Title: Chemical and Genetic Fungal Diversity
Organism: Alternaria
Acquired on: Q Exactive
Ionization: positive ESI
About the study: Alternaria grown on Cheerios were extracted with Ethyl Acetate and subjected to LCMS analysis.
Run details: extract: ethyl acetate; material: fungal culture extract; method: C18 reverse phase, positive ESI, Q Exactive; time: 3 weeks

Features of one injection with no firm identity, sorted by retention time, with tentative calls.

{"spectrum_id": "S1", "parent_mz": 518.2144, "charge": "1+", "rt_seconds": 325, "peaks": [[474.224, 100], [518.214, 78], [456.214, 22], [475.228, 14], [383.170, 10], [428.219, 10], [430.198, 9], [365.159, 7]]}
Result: C28H33NNaO7+; most likely C28H33NO7 as [M+Na]+. No structure assigned.
Ranked candidates for C28H33NO7 [M+Na]+: 0.30 Cytochalasine, CC1CC=CC2C3OC3(C)C(C)C3C(Cc4ccccc4)NC(=O)C23OC(=O)OC=CC(C)(O)C1=O; 0.24 CC1=C2C(Cc3ccccc3)NC(=O)C23OC(=O)OC=CC(C)(O)C(=O)C(C)CC=CC3C(O)C1C; 0.46 none of these
Annotated peaks: 365.159 C19H25O7+; 383.170 C20H26NNaO5+•; 428.219 C26H31NNaO3+ (C2H2O4 lost); 430.198 C25H29NNaO4+ (C3H4O3 lost); 456.214 C27H31NNaO4+ (CH2O3 lost); 474.224 C27H33NNaO5+ (CO2 lost); 518.214 precursor

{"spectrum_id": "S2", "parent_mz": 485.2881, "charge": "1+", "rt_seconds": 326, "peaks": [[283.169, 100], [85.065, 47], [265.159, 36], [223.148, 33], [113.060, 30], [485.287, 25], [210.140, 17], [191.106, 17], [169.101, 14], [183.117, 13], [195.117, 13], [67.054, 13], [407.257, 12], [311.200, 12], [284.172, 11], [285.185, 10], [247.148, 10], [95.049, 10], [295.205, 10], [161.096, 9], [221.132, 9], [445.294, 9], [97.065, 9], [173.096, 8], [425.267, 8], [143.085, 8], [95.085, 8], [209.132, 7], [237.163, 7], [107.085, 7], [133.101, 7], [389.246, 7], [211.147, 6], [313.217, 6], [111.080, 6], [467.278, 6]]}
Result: Tentative composition C29H41O6+.
Annotated peaks: 67.054 C5H7+; 85.065 C5H9O+; 95.049 C6H7O+; 95.085 C7H11+; 97.065 C6H9O+; 107.085 C8H11+; 111.080 C7H11O+; 113.060 C6H9O2+; 133.101 C10H13+; 143.085 C11H11+; 161.096 C11H13O+; 169.101 C13H13+; 173.096 C12H13O+; 183.117 C14H15+; 191.106 C12H15O2+; 195.117 C15H15+; 209.132 C16H17+; 210.140 C16H18+•; 211.147 C16H19+; 221.132 C17H17+; 223.148 C17H19+; 237.163 C18H21+; 247.148 C19H19+; 265.159 C19H21O+; 283.169 C19H23O2+; 285.185 C19H25O2+; 295.205 C21H27O+; 311.200 C21H27O2+; 313.217 C21H29O2+; 389.246 C27H33O2+ (C2H8O4 lost); 407.257 C27H35O3+ (C2H6O3 lost); 425.267 C27H37O4+ (C2H4O2 lost); 467.278 C29H39O5+ (H2O lost); 485.287 precursor

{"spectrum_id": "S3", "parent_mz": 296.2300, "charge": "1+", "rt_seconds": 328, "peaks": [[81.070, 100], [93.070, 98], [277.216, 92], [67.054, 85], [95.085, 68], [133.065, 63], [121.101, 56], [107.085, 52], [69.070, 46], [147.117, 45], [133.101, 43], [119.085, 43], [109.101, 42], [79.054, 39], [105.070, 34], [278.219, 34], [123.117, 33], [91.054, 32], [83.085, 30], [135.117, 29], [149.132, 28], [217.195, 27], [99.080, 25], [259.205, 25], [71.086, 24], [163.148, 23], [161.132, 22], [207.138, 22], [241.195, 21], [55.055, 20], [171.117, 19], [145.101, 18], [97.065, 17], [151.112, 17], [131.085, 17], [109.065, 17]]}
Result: Tentative composition C18H31O3+. What was isolated is the M+1 isotope of that ion.

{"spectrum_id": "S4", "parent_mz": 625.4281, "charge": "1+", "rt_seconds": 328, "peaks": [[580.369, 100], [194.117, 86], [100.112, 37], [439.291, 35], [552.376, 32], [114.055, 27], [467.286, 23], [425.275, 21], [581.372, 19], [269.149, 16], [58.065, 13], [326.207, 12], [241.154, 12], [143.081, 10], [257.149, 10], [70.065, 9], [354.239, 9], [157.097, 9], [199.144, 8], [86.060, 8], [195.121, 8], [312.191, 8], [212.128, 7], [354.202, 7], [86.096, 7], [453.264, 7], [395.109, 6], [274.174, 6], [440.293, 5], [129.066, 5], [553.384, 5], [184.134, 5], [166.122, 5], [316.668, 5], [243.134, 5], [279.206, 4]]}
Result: Mass differences fit C2H7N to 580.369. Low-mass fragments fit 157.097 C7H13N2O2+, 143.081 C6H11N2O2+, 114.055 C5H8NO2+, 100.112 C6H14N+, 86.096 C5H12N+, 86.060 C4H8NO+, 70.065 C4H8N+, 58.065 C3H8N+. Ranked ion formulas (unconfirmed): C31H57N6O7+, score 0.28.

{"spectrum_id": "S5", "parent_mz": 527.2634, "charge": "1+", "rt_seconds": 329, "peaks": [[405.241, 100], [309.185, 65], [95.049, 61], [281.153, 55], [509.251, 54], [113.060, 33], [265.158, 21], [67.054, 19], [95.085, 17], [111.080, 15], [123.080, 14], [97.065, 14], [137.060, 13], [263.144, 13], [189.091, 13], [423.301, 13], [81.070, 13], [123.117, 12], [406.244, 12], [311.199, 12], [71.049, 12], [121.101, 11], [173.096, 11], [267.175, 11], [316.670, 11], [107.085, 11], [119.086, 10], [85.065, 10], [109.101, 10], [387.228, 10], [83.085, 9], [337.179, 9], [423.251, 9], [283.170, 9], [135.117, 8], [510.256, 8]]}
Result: Ion formula C30H39O8+; adduct and structure open.
Annotated peaks: 67.054 C5H7+; 71.049 C4H7O+; 81.070 C6H9+; 83.085 C6H11+; 85.065 C5H9O+; 95.049 C6H7O+; 95.085 C7H11+; 97.065 C6H9O+; 107.085 C8H11+; 109.101 C8H13+; 111.080 C7H11O+; 113.060 C6H9O2+; 119.086 C9H11+; 121.101 C9H13+; 123.080 C8H11O+; 123.117 C9H15+; 135.117 C10H15+; 137.060 C8H9O2+; 173.096 C12H13O+; 189.091 C12H13O2+; 265.158 C19H21O+; 267.175 C19H23O+; 281.153 C19H21O2+; 283.170 C19H23O2+; 309.185 C21H25O2+; 311.199 C21H27O2+; 337.179 C22H25O3+; 423.251 C27H35O4+; 509.251 C30H37O7+ (H2O lost)

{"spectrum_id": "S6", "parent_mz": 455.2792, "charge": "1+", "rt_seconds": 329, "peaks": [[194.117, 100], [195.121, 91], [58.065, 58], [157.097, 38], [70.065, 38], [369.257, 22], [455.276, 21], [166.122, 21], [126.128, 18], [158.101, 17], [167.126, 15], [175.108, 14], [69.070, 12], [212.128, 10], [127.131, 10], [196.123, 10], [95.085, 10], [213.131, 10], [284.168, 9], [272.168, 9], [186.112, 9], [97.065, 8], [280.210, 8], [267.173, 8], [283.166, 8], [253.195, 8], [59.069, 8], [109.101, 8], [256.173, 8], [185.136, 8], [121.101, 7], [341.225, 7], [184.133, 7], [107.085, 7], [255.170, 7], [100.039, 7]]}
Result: Low-mass fragments fit 166.122 C10H16NO+, 157.097 C7H13N2O2+, 126.128 C8H16N+, 121.101 C9H13+, 109.101 C8H13+, 107.085 C8H11+, 100.039 C4H6NO2+, 97.065 C6H9O+, 95.085 C7H11+, 70.065 C4H8N+, 69.070 C5H9+, 58.065 C3H8N+.

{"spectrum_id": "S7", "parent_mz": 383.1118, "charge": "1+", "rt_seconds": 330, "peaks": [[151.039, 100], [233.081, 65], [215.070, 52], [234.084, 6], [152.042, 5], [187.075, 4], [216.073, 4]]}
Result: [M+H]+ of C21H18O7; best candidate, uncertain: mitorubrin, CC=CC1=CC2=CC(=O)C(C)(OC(=O)c3c(C)cc(O)cc3O)C(=O)C2=CO1.
Ranked candidates: 0.56 mitorubrin, CC=CC1=CC2=CC(=O)C(C)(OC(=O)c3c(C)cc(O)cc3O)C(=O)C2=CO1 as [M+H]+; 0.03 Purpurquinone C, CC=CC1=CC2=CC(=O)C(C)(OC(=O)c3c(C)cc(O)cc3O)C(=O)C2(O)CO1 as [M+H-H2O]+; 0.03 Talaraculone F, Cc1cc(O)cc(O)c1C(=O)OC1C2=COC(C=CCO)=CC2=CC(=O)C1(C)O as [M+H-H2O]+; 0.38 none of these
Annotated peaks: 151.039 C8H7O3+; 187.075 C12H11O2+; 215.070 C13H11O3+; 233.081 C13H13O4+

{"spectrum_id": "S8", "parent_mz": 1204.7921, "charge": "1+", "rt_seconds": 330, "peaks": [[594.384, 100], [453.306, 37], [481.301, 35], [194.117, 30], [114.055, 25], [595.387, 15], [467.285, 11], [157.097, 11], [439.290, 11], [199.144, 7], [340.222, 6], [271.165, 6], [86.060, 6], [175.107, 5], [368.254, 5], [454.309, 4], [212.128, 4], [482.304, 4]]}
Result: C60H106N11O14+; most likely C30H51N5O7 as [2M+NH4]+. No structure assigned. Another ion of the same compound would help confirm this.
Annotated peaks: 86.060 C4H8NO+; 114.055 C5H8NO2+; 157.097 C7H13N2O2+; 175.107 C7H15N2O3+; 194.117 C11H16NO2+; 199.144 C10H19N2O2+; 212.128 C11H18NO3+; 271.165 C13H23N2O4+; 340.222 C17H30N3O4+; 368.254 C19H34N3O4+

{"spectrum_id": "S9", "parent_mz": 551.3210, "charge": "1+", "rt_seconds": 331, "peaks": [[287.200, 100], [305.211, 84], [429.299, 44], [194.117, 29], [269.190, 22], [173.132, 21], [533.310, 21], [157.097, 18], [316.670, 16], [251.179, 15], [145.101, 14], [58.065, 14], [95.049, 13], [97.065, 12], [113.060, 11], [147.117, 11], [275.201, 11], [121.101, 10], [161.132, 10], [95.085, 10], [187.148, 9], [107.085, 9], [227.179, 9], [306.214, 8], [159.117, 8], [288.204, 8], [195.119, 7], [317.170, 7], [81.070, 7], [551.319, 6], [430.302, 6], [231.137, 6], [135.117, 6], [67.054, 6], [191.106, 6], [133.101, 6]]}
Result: Tentative composition C30H47O9+.
Annotated peaks: 67.054 C5H7+; 81.070 C6H9+; 95.049 C6H7O+; 95.085 C7H11+; 97.065 C6H9O+; 107.085 C8H11+; 113.060 C6H9O2+; 121.101 C9H13+; 133.101 C10H13+; 135.117 C10H15+; 145.101 C11H13+; 147.117 C11H15+; 159.117 C12H15+; 161.132 C12H17+; 173.132 C13H17+; 187.148 C14H19+; 191.106 C12H15O2+; 227.179 C17H23+; 231.137 C15H19O2+; 251.179 C19H23+; 269.190 C19H25O+; 275.201 C18H27O2+; 287.200 C19H27O2+; 305.211 C19H29O3+; 429.299 C27H41O4+; 533.310 C30H45O8+ (H2O lost); 551.319 precursor

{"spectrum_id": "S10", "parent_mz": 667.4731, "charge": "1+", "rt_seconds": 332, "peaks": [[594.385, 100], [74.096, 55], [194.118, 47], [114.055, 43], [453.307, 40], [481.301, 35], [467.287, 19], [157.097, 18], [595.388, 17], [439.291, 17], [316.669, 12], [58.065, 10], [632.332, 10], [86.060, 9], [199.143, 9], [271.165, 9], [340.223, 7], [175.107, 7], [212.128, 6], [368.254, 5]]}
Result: Tentative composition C34H63N6O7+.
Annotated peaks: 58.065 C3H8N+; 74.096 C4H12N+; 86.060 C4H8NO+; 114.055 C5H8NO2+; 157.097 C7H13N2O2+; 175.107 C7H15N2O3+; 194.118 C11H16NO2+; 199.143 C10H19N2O2+; 212.128 C11H18NO3+; 271.165 C13H23N2O4+; 340.223 C17H30N3O4+; 368.254 C19H34N3O4+; 439.291 C22H39N4O5+; 453.307 C23H41N4O5+; 481.301 C24H41N4O6+; 594.385 C30H52N5O7+ (C4H11N lost)

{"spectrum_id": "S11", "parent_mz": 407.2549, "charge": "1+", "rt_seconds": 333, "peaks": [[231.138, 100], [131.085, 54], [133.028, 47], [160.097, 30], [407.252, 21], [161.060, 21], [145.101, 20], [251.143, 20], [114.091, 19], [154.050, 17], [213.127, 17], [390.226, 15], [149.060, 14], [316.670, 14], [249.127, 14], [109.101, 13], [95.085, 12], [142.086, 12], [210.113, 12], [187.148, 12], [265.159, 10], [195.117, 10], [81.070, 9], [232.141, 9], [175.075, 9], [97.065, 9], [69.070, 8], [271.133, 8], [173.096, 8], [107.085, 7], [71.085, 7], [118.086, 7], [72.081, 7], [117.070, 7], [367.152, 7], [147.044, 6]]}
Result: [M+NH4]+ of C22H31NO5; best candidate, uncertain: Purpuride D, CC(=O)NC(C(=O)OC1CCC(C)(C)C2C=CC3=C(COC3=O)C12C)C(C)C.
Ranked candidates for C22H31NO5 [M+NH4]+: 0.65 Purpuride D, CC(=O)NC(C(=O)OC1CCC(C)(C)C2C=CC3=C(COC3=O)C12C)C(C)C; 0.35 none of these
Annotated peaks: 69.070 C5H9+; 71.085 C5H11+; 72.081 C4H10N+; 81.070 C6H9+; 95.085 C7H11+; 97.065 C6H9O+; 107.085 C8H11+; 109.101 C8H13+; 114.091 C6H12NO+; 117.070 C9H9+; 118.086 C5H12NO2+; 131.085 C10H11+; 133.028 C8H5O2+; 142.086 C7H12NO2+; 145.101 C11H13+; 147.044 C9H7O2+; 149.060 C9H9O2+; 154.050 C7H8NO3+; 160.097 C7H14NO3+; 161.060 C10H9O2+; 173.096 C12H13O+; 175.075 C11H11O2+; 187.148 C14H19+; 195.117 C15H15+; 210.113 C11H16NO3+; 213.127 C15H17O+; 231.138 C15H19O2+; 265.159 C19H21O+; 407.252 precursor

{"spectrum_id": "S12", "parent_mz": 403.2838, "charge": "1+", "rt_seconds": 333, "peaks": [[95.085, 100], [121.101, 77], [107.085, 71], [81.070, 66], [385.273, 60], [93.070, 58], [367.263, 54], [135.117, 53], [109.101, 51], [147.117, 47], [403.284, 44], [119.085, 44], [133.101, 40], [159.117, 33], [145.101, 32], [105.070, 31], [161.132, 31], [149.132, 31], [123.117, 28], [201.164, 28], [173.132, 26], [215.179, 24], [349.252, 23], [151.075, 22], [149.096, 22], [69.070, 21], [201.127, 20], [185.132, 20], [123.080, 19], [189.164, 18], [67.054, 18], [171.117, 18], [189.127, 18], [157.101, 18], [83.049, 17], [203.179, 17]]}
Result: [M+H]+ of C25H38O4; best candidate, uncertain: terpestacin, CC1=CCC2(C)C(=O)C(O)=C(C(C)CO)C2CC=C(C)C(O)CCC(C)=CCC1.
Ranked candidates for C25H38O4 [M+H]+: 0.51 terpestacin, CC1=CCC2(C)C(=O)C(O)=C(C(C)CO)C2CC=C(C)C(O)CCC(C)=CCC1; 0.49 none of these
Annotated peaks: 67.054 C5H7+; 69.070 C5H9+; 81.070 C6H9+; 83.049 C5H7O+; 93.070 C7H9+; 95.085 C7H11+; 105.070 C8H9+; 107.085 C8H11+; 109.101 C8H13+; 119.085 C9H11+; 121.101 C9H13+; 123.080 C8H11O+; 123.117 C9H15+; 133.101 C10H13+; 135.117 C10H15+; 145.101 C11H13+; 147.117 C11H15+; 149.096 C10H13O+; 149.132 C11H17+; 151.075 C9H11O2+; 157.101 C12H13+; 159.117 C12H15+; 161.132 C12H17+; 171.117 C13H15+; 173.132 C13H17+; 185.132 C14H17+; 189.127 C13H17O+; 189.164 C14H21+; 201.127 C14H17O+; 201.164 C15H21+; 203.179 C15H23+; 215.179 C16H23+; 349.252 C25H33O+ (3 H2O lost); 367.263 C25H35O2+ (2 H2O lost); 385.273 C25H37O3+ (H2O lost); 403.284 precursor

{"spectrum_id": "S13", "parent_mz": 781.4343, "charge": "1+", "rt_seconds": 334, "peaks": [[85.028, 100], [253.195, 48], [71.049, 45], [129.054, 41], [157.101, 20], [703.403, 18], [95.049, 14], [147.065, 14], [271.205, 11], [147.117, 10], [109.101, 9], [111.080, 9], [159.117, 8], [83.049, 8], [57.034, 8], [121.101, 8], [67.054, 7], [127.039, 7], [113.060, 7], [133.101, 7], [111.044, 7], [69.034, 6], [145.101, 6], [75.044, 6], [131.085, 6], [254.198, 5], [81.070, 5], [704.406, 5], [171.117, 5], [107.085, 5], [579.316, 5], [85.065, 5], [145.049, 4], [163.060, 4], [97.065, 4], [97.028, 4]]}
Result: C41H65O14+; most likely C41H64O14 as [M+H]+. No structure assigned. Likely class: Steroids and steroid derivatives.
Annotated peaks: 57.034 C3H5O+; 67.054 C5H7+; 69.034 C4H5O+; 71.049 C4H7O+; 75.044 C3H7O2+; 81.070 C6H9+; 83.049 C5H7O+; 85.028 C4H5O2+; 85.065 C5H9O+; 95.049 C6H7O+; 97.028 C5H5O2+; 97.065 C6H9O+; 107.085 C8H11+; 109.101 C8H13+; 111.044 C6H7O2+; 111.080 C7H11O+; 113.060 C6H9O2+; 121.101 C9H13+; 127.039 C6H7O3+; 129.054 C6H9O3+; 131.085 C10H11+; 133.101 C10H13+; 145.049 C6H9O4+; 145.101 C11H13+; 147.065 C6H11O4+; 147.117 C11H15+; 157.101 C12H13+; 159.117 C12H15+; 163.060 C6H11O5+; 171.117 C13H15+; 253.195 C19H25+; 271.205 C19H27O+; 579.316 C31H47O10+; 703.403 C39H59O11+ (C2H6O3 lost)

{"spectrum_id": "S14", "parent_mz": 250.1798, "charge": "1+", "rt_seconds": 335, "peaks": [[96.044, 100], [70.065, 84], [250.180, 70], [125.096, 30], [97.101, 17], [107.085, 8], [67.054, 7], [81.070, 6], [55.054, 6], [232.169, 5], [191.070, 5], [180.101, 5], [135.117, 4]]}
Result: [M+H]+ of C15H23NO2; best candidate, uncertain: 1-(2,3-dihydro-1H-pyrrol-1-yl)-2-methyldec-8-ene-1,3-dione, CC=CCCCCC(=O)C(C)C(=O)N1C=CCC1.
Ranked candidates for C15H23NO2 [M+H]+: 0.51 1-(2,3-dihydro-1H-pyrrol-1-yl)-2-methyldec-8-ene-1,3-dione, CC=CCCCCC(=O)C(C)C(=O)N1C=CCC1; 0.49 none of these
Annotated peaks: 55.054 C4H7+; 67.054 C5H7+; 70.065 C4H8N+; 81.070 C6H9+; 96.044 C5H6NO+; 97.101 C7H13+; 107.085 C8H11+; 125.096 C8H13O+; 135.117 C10H15+; 180.101 C10H14NO2+ (C5H10 lost); 232.169 C15H22NO+ (H2O lost); 250.180 precursor

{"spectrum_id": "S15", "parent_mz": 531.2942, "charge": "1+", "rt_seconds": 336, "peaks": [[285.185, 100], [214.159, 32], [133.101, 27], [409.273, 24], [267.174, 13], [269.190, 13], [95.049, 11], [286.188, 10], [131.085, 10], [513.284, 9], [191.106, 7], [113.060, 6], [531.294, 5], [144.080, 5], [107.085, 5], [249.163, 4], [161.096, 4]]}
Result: Low-mass fragments fit 133.101 C10H13+, 131.085 C10H11+, 113.060 C6H9O2+, 95.049 C6H7O+.

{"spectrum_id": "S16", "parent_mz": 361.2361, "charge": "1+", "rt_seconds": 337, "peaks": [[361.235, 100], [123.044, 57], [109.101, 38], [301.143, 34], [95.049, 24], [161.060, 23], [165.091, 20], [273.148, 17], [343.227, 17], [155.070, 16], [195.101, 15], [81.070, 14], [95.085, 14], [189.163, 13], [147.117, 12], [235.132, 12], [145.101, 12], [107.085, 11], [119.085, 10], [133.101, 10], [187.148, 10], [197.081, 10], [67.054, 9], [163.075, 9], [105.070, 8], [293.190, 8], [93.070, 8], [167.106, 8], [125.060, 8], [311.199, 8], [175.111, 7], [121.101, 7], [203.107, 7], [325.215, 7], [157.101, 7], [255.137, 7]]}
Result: C22H33O4+; most likely C22H32O4 as [M+H]+. No structure assigned. Likely class: Prenol lipids.
Annotated peaks: 67.054 C5H7+; 81.070 C6H9+; 93.070 C7H9+; 95.049 C6H7O+; 95.085 C7H11+; 105.070 C8H9+; 107.085 C8H11+; 109.101 C8H13+; 119.085 C9H11+; 121.101 C9H13+; 123.044 C7H7O2+; 125.060 C7H9O2+; 133.101 C10H13+; 145.101 C11H13+; 147.117 C11H15+; 155.070 C8H11O3+; 157.101 C12H13+; 161.060 C10H9O2+; 163.075 C10H11O2+; 165.091 C10H13O2+; 167.106 C10H15O2+; 175.111 C12H15O+; 187.148 C14H19+; 189.163 C14H21+; 195.101 C11H15O3+; 197.081 C10H13O4+; 203.107 C13H15O2+; 235.132 C14H19O3+; 273.148 C17H21O3+ (C5H12O lost); 293.190 C21H25O+ (CH8O3 lost); 311.199 C21H27O2+ (CH6O2 lost); 325.215 C22H29O2+ (2 H2O lost); 343.227 C22H31O3+ (H2O lost); 361.235 precursor
